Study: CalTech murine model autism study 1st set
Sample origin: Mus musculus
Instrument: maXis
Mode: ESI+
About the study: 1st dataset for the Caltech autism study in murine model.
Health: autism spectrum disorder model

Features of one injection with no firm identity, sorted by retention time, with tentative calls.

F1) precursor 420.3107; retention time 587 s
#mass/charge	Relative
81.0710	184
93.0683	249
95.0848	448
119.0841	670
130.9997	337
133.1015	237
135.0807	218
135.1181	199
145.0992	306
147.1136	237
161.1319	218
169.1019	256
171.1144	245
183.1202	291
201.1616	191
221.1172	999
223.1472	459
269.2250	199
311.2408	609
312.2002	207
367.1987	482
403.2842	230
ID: Ion formula probably C25H42NO4+.

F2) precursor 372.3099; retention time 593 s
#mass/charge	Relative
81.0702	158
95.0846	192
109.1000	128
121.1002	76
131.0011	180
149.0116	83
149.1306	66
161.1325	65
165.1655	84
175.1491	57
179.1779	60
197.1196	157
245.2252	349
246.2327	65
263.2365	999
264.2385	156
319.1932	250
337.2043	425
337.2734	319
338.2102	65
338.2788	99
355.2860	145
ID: Ion C21H42NO4+, likely [M+NH4]+ of C21H38O4; structure open. Confidence 0.97.
Peak formulas, by exact mass: 81.0702 C6H9+; 95.0846 C7H11+; 109.1000 C8H13+; 121.1002 C9H13+; 161.1325 C12H17+; 179.1779 C13H23+; 245.2252 C18H29+; 263.2365 C18H31O+; 337.2734 C21H37O3+ (loss of H2O + NH3)

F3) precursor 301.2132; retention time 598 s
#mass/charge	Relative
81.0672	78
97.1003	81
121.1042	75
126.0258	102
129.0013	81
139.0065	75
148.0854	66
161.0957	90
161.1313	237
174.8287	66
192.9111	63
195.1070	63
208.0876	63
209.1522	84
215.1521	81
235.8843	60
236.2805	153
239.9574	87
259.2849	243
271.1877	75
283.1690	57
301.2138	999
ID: Composition C18H30NaO2+; not identified further. This ion alone may not settle the call.
